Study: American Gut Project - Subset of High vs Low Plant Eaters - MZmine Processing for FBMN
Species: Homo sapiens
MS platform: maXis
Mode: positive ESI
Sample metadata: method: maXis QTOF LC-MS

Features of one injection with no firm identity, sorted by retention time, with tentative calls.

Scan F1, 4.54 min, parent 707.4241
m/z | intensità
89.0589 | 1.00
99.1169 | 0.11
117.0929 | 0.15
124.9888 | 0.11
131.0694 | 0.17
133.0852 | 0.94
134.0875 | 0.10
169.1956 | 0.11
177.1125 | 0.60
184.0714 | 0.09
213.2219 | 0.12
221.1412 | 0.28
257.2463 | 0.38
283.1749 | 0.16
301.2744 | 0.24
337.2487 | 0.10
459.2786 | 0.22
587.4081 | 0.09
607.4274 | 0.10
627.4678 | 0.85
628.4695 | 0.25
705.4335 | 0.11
Ion C32H67O14S+, likely [M+H]+ of C32H66O14S; structure open. Class: Organic sulfuric acids and derivatives.
Peak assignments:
627.4678 C32H67O11+
459.2786 C20H43O11+
283.1749 C12H27O7+
257.2463 C16H33O2+
133.0852 C6H13O3+
131.0694 C6H11O3+
124.9888 C2H5O4S+
99.1169 C7H15+
89.0589 C4H9O2+
Structure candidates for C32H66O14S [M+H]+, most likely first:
0.30 CCCCCCCCCCCCOCCOCCOCCOCCOCCOCCOCCOCCOCCOCCOS(=O)(=O)O
0.70 other

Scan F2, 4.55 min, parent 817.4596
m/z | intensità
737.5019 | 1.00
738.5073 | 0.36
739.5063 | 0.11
Ion C36H74NaO16S+, likely [M+Na]+ of C36H74O16S; structure open. This ion alone may not settle the call.
Peak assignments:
737.5019 C36H74NaO13+

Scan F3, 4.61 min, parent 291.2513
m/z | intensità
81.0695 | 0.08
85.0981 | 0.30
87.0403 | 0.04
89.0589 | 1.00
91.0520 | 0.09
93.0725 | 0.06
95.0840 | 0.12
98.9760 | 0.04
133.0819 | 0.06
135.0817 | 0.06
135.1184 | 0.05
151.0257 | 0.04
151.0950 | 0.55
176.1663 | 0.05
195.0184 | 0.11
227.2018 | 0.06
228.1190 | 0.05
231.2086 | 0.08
Ion C16H35O4+, likely [M+H]+ of C16H34O4; structure open. A better scan would help confirm this.
Peak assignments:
151.0950 C6H15O4+
81.0695 C6H9+
Structure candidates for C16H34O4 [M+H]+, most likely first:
0.37 2-[2-(2-decoxyethoxy)ethoxy]ethanol, CCCCCCCCCCOCCOCCOCCO
0.63 other

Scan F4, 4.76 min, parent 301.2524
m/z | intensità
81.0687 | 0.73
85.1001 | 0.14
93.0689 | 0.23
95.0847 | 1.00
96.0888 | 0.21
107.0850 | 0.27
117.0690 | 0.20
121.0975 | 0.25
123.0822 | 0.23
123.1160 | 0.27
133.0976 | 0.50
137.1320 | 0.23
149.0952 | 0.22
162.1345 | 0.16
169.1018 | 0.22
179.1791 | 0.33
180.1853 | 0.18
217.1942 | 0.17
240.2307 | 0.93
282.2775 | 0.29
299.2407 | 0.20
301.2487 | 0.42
Ion formula C21H33O+; adduct and structure open. Much of the strong signal is not assigned to this ion.

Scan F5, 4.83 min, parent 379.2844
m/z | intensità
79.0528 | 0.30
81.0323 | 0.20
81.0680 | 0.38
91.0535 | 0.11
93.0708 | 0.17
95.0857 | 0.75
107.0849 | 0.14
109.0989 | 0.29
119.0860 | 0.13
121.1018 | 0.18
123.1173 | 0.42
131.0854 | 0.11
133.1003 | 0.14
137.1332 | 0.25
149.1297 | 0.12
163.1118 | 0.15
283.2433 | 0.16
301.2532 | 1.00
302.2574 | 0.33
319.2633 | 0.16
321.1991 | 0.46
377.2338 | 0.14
Tentative composition C23H39O4+. A better scan would help confirm this.

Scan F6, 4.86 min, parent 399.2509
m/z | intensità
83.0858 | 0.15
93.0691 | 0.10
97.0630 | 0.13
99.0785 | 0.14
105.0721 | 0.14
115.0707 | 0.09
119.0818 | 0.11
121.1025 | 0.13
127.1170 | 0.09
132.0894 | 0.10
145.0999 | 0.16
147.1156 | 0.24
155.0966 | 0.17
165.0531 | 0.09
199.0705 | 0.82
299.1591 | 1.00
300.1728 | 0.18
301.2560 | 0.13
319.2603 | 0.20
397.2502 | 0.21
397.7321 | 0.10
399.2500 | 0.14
Tentatively Tri(butoxyethyl)phosphate, CCCCOCCOP(=O)(OCCOCCCC)OCCOCCCC or a related isomer (C18H39O7P, [M+H]+).

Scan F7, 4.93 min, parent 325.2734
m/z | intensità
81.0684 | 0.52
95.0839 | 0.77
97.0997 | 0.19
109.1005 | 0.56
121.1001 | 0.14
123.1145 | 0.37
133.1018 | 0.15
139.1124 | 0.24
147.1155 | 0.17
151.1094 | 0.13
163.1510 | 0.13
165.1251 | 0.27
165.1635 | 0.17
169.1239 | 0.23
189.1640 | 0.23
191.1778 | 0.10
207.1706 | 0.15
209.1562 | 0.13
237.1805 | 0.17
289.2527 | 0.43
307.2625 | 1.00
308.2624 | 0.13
Ion formula C20H37O3+; adduct and structure open. A better scan would help confirm this.

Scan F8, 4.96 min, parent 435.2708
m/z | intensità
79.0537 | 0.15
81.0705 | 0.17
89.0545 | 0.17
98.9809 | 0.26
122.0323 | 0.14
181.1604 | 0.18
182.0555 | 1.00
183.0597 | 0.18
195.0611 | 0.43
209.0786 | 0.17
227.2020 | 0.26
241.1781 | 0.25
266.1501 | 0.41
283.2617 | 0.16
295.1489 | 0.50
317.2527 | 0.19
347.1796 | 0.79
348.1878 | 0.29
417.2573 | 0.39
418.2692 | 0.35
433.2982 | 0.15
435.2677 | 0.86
Mass differences fit H2O to 417.2573. Low-mass fragments fit 79.0537 C6H7+. Candidate ion formulas, none certain: C23H40NaO6+ (68% of fragment height). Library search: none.

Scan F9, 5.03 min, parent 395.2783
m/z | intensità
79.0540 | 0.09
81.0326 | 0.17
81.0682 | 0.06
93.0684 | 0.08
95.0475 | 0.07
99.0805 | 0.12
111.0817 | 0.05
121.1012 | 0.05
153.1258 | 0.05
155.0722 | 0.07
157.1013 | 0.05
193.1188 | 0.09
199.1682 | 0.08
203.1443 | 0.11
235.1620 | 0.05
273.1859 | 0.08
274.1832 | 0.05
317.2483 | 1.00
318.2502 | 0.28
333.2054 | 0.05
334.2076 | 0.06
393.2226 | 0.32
Tentative composition C23H39O5+. A better scan would help confirm this.

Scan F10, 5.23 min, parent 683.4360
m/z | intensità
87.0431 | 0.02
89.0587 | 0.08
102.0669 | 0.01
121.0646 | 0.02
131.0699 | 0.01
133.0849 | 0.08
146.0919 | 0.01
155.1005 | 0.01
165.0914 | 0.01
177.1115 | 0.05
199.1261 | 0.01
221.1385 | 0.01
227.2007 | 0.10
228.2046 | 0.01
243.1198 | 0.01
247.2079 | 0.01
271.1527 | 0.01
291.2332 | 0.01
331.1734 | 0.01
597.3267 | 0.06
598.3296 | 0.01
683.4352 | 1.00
Low-mass fragments fit 131.0699 C6H11O3+, 121.0646 C8H9O+, 89.0587 C4H9O2+, 87.0431 C4H7O2+. No confident formula. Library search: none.

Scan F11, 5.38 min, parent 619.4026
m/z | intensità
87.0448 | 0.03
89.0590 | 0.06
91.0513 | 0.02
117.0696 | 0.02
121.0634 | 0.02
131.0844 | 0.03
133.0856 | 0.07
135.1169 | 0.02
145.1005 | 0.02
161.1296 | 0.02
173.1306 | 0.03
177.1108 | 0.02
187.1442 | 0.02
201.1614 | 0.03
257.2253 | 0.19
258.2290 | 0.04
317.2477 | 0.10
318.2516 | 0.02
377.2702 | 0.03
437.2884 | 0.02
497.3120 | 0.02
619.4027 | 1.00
Low-mass fragments fit 145.1005 C11H13+, 135.1169 C10H15+, 133.0856 C6H13O3+, 131.0844 C10H11+, 117.0696 C9H9+, 89.0590 C4H9O2+. No confident formula. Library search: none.

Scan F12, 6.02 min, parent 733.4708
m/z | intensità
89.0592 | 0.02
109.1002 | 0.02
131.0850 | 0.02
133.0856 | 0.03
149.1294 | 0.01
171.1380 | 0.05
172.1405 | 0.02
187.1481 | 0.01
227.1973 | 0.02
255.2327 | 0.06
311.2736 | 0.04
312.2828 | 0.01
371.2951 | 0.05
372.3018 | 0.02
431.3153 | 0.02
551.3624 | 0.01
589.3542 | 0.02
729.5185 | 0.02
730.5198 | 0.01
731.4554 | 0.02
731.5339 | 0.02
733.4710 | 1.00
Tentative composition C36H70NaO13+. A better scan would help confirm this.

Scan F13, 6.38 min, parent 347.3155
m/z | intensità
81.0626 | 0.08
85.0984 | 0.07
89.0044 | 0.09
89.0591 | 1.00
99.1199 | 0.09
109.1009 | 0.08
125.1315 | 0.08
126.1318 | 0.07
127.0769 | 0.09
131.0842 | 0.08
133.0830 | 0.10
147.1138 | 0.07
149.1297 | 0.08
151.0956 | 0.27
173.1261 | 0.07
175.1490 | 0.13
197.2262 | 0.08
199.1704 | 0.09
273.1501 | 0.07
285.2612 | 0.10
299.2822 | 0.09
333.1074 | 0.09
Ion C20H43O4+, likely [M+H]+ of C20H42O4; structure open. Class: Organooxygen compounds.
Peak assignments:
197.2262 C14H29+
151.0956 C6H15O4+
125.1315 C9H17+
109.1009 C8H13+
Structure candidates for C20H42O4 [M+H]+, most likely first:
0.40 2-[2-(2-tetradecoxyethoxy)ethoxy]ethanol, CCCCCCCCCCCCCCOCCOCCOCCO
0.04 1-[2-[2-(2-hexoxyethoxy)ethoxy]ethoxy]octane, CCCCCCCCOCCOCCOCCOCCCCCC
0.56 other

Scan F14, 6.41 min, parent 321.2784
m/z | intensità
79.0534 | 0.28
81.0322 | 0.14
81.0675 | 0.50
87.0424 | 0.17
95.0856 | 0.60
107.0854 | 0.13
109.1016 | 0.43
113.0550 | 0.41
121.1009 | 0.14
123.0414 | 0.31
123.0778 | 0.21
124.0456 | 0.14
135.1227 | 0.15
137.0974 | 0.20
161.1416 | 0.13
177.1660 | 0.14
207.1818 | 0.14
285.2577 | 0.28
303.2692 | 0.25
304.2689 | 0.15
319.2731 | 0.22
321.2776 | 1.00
Ion formula C21H37O2+; adduct and structure open.

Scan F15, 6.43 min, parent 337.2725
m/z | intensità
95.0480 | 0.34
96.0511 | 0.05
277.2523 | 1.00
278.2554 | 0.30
Candidate ion formulas, none certain: C21H37O3+ (46% of fragment height). Assuming C21H37O3+: assigned ions: 277.2523 C19H33O+, 95.0480 C6H7O+. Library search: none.

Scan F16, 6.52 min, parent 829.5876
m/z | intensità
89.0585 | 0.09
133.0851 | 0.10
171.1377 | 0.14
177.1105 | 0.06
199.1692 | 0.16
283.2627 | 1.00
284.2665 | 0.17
Tentative composition C42H85O15+.
Peak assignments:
283.2627 C18H35O2+
199.1692 C12H23O2+
177.1105 C8H17O4+
171.1377 C10H19O2+
133.0851 C6H13O3+
89.0585 C4H9O2+

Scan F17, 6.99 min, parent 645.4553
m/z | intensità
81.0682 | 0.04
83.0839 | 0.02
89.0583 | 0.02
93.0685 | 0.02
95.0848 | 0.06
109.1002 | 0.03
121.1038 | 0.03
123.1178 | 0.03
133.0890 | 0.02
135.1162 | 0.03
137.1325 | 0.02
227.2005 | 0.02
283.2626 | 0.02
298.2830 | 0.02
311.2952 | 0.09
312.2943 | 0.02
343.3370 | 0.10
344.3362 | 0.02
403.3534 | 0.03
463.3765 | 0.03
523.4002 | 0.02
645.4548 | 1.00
Low-mass fragments fit 137.1325 C10H17+, 135.1162 C10H15+, 109.1002 C8H13+, 95.0848 C7H11+. No confident formula. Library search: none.

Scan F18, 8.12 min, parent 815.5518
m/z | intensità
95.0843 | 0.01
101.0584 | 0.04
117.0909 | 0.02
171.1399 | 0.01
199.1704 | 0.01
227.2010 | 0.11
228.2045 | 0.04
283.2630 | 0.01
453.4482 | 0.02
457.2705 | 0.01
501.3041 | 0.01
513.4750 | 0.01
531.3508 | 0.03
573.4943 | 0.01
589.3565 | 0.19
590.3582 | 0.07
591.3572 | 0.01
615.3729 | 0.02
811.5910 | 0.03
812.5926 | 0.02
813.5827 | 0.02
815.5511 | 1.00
Low-mass fragments fit 117.0909 C6H13O2+, 95.0843 C7H11+. No confident formula. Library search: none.

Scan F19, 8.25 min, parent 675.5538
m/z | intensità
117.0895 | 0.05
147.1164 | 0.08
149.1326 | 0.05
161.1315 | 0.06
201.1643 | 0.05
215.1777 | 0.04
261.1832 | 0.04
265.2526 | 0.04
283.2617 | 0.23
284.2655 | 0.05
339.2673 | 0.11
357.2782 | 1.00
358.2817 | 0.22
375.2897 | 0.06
Ion C42H75O6+, likely [M+H]+ of C42H74O6; structure open. Class: Steroids and steroid derivatives.
Peak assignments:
375.2897 C24H39O3+
357.2782 C24H37O2+
339.2673 C24H35O+
283.2617 C18H35O2+
265.2526 C18H33O+
261.1832 C17H25O2+
215.1777 C16H23+
161.1315 C12H17+
149.1326 C11H17+
147.1164 C11H15+
117.0895 C6H13O2+
Structure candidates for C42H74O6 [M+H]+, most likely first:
0.08 CCCCCCC(O)CCCCCCCCCCC(=O)OC1CCC2(C)C(CCC3C2CC(O)C2(C)C(C(C)CCC(=O)O)CCC32)C1 (in silico)
0.06 CCCCCCC(O)CCCCCCCCCCC(=O)OC1CCC2(C)C(C1)CC(O)C1C2CCC2(C)C(C(C)CCC(=O)O)CCC12 (in silico)
0.86 other

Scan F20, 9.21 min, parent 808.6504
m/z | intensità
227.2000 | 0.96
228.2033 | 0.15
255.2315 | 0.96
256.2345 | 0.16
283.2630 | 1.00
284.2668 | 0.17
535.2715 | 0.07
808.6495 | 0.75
Tentatively CCCCCCCCCCCCCCCC(=O)OCCOCCOCCOCCOCCOCCOCCOCCOC(=O)CCCCCCCCCCC or a related isomer (C44H86O11, [M+NH4]+). Class: Glycerolipids.
Peak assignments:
808.6495 C44H90NO11+ (precursor)
283.2630 C18H35O2+
255.2315 C16H31O2+
227.2000 C14H27O2+
Structure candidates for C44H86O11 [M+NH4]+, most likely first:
0.33 CCCCCCCCCCCCCCCC(=O)OCCOCCOCCOCCOCCOCCOCCOCCOC(=O)CCCCCCCCCCC
0.04 CCCCCCCCCCCCCCCCCC(=O)OCCOCCOCCOCCOCCOCCOCCOCCOC(=O)CCCCCCCCC
0.03 CCCCCCCCCCCCCC(=O)OCCOCCOCCOCCOCCOCCOCCOCCOC(=O)CCCCCCCCCCCCC (in silico)
0.60 other

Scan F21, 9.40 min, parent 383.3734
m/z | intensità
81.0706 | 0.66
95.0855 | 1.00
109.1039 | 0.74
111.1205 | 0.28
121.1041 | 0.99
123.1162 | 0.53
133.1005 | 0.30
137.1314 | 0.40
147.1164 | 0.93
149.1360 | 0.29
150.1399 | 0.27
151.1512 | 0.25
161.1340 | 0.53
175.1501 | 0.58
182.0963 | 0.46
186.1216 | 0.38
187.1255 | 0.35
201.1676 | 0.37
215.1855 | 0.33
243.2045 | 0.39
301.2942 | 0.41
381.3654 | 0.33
Low-mass fragments fit 147.1164 C11H15+, 137.1314 C10H17+, 133.1005 C10H13+, 123.1162 C9H15+, 95.0855 C7H11+. No confident formula. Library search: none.

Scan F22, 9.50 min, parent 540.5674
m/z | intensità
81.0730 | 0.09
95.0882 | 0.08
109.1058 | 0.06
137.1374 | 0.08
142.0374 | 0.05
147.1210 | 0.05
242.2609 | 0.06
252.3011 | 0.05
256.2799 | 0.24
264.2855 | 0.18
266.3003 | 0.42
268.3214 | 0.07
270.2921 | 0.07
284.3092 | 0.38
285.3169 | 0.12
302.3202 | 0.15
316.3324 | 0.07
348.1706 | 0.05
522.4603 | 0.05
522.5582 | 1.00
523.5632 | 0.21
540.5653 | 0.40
Tentative composition C35H74NO2+.
